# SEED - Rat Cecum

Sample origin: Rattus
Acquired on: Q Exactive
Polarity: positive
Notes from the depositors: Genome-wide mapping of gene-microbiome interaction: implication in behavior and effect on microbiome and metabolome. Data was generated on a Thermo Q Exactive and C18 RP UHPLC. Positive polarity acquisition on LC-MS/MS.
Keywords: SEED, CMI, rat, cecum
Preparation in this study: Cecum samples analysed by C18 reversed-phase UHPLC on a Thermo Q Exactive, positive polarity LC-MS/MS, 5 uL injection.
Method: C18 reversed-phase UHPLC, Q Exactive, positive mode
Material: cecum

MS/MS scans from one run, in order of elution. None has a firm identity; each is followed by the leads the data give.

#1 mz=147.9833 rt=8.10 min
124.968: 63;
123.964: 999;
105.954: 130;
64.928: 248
Reads as inorganic or metal-containing ion. (p = 0.80)

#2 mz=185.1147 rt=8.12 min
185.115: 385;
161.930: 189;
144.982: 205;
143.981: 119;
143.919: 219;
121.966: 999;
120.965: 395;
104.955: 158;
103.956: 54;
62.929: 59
Reads as inorganic or metal-containing ion. (p = 0.80)

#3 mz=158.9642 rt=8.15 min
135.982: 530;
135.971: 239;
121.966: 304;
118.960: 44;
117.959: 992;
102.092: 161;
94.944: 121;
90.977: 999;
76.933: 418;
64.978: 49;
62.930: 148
Reads as inorganic or metal-containing ion. (p = 0.80)

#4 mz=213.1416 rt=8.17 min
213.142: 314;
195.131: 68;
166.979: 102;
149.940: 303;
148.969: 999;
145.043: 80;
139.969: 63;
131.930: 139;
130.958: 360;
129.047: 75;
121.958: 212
Reads as inorganic or metal-containing ion. (p = 0.80)

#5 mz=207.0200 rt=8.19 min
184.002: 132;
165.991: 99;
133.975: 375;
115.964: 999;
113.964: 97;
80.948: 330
Reads as inorganic or metal-containing ion. (p = 0.80)

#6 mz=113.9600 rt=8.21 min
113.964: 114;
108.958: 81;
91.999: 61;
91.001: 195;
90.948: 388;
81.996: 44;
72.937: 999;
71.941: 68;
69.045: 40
Reads as inorganic or metal-containing ion. (p = 0.80)

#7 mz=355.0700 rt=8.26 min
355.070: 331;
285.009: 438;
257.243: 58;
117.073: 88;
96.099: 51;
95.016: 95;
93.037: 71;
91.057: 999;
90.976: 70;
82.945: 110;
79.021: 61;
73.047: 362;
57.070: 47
Reads as siloxane background ion. (p = 0.95)

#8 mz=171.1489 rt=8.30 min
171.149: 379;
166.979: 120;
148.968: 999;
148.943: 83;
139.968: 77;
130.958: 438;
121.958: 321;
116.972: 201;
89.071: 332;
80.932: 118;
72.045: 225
Ion C9H19N2O+, likely [M+H]+ of C9H18N2O; structure open. Some main peaks are unassigned, so the spectrum may be mixed.

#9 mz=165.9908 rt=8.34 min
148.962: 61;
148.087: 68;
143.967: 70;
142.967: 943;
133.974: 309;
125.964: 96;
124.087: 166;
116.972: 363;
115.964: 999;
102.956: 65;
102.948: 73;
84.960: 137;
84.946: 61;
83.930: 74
Reads as inorganic or metal-containing ion. (p = 0.80)

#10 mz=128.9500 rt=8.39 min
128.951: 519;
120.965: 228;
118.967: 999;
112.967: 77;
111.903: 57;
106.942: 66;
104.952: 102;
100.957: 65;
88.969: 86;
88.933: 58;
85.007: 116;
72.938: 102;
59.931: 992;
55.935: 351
Reads as inorganic or metal-containing ion. (p = 0.80)

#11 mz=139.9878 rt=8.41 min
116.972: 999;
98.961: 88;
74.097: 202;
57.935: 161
Reads as inorganic or metal-containing ion. A better scan would help confirm this. (p = 0.78)

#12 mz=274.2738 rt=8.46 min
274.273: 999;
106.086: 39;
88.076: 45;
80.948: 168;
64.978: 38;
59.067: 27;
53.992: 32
Composition C16H36NO2+; not identified further.

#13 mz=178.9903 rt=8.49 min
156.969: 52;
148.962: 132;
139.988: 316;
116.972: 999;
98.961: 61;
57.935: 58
Reads as inorganic or metal-containing ion. (p = 0.80)

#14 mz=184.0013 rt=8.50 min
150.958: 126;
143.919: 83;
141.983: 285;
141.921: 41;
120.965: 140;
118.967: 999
Reads as inorganic or metal-containing ion. (p = 0.80)

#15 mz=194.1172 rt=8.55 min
194.117: 999 "C11H16NO2+ (precursor)";
148.977: 152;
135.044: 588 "C8H7O2+ loss of C3H9N";
130.966: 50;
112.967: 48;
111.968: 48;
58.066: 187 "C3H8N+"
Ion C11H16NO2+, likely [M]+ of C11H16NO2; structure open. (p = 0.74).
Possible structures for C11H16NO2 [M]+ (probability): 53% (4-carboxyphenyl)methyl-trimethylazanium, C[N+](C)(C)Cc1ccc(C(=O)O)cc1 | 47% none of these

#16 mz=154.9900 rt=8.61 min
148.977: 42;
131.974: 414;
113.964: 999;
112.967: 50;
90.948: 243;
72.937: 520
Reads as inorganic or metal-containing ion. (p = 0.80)

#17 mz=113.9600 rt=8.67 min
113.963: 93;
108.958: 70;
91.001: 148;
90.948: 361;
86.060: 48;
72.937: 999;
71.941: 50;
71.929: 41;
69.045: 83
Reads as inorganic or metal-containing ion. (p = 0.80)

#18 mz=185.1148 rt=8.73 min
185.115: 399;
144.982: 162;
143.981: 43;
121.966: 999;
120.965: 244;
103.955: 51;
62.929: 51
Reads as inorganic or metal-containing ion. (p = 0.80)

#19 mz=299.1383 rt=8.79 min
299.138: 999 "C17H19N2O3+ (precursor)";
284.116: 45 "C16H16N2O3+•";
271.144: 155 "C16H19N2O2+ loss of CO";
257.127: 38;
254.117: 32 "C16H16NO2+ loss of CH3NO";
240.125: 53 "C15H16N2O+•";
239.118: 61 "C15H15N2O+ loss of C2H4O2";
226.110: 18 "C14H14N2O+•";
225.102: 70 "C14H13N2O+ loss of C3H6O2";
212.129: 69;
212.111: 12;
211.123: 14 "C14H15N2+ loss of C3H4O3";
197.107: 12 "C13H13N2+";
90.977: 12
Ion C17H19N2O3+, likely [M+H]+ of C17H18N2O3; structure open. A better scan would help confirm this. (p = 0.80).
Possible structures for C17H18N2O3 [M+H]+ (probability): 5% COC(=O)C1CCC2CCC(c3ccc(C#N)cc3)C(=O)N21 | 3% methyl 1-(8-formylquinolin-6-yl)piperidine-2-carboxylate, COC(=O)C1CCCCN1c1cc(C=O)c2ncccc2c1 | 3% COC(=O)Cc1ccc(-n2nc(C)c3c2CCCC3=O)cc1 | 89% none of these

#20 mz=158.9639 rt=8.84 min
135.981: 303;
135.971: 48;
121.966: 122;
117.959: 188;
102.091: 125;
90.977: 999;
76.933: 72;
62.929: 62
Reads as inorganic or metal-containing ion. (p = 0.80)

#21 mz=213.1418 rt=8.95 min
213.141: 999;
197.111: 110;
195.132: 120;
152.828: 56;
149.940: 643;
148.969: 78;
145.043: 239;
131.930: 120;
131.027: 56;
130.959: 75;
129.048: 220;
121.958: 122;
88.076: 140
Reads as inorganic or metal-containing ion. A better scan would help confirm this. (p = 0.75)

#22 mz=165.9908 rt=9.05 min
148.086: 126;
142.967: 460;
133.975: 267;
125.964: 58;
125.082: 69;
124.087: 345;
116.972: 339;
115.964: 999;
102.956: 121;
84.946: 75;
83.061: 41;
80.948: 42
No annotation.

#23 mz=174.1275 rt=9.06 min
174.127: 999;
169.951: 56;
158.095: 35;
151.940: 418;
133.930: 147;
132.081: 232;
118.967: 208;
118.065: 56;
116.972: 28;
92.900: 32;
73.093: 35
Composition C12H16N+; not identified further. A better scan would help confirm this.

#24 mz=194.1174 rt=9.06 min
194.117: 999 "C11H16NO2+ (precursor)";
148.977: 224;
135.044: 571 "C8H7O2+ loss of C3H9N";
130.966: 90;
58.066: 195 "C3H8N+"
Ion C11H16NO2+, likely [M]+ of C11H16NO2; structure open. (p = 0.73).
Possible structures for C11H16NO2 [M]+ (probability): 42% (3-carboxyphenyl)methyl-trimethylazanium, C[N+](C)(C)Cc1cccc(C(=O)O)c1 | 18% (4-carboxyphenyl)methyl-trimethylazanium, C[N+](C)(C)Cc1ccc(C(=O)O)cc1 | 40% none of these

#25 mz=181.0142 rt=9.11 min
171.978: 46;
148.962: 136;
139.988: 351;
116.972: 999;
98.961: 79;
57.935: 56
Reads as inorganic or metal-containing ion. (p = 0.80)

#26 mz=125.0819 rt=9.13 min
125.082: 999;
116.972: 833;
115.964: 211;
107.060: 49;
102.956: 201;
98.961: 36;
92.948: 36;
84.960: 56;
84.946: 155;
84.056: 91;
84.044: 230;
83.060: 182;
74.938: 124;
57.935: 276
Ion formula probably C5H9N4+.

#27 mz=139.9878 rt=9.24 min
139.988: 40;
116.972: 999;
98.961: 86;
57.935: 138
Reads as inorganic or metal-containing ion. (p = 0.80)

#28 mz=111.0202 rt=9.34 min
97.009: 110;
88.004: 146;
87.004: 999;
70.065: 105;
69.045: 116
No annotation.

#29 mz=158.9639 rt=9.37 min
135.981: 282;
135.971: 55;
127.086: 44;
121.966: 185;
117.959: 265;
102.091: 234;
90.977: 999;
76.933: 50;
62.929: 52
Reads as inorganic or metal-containing ion. (p = 0.80)
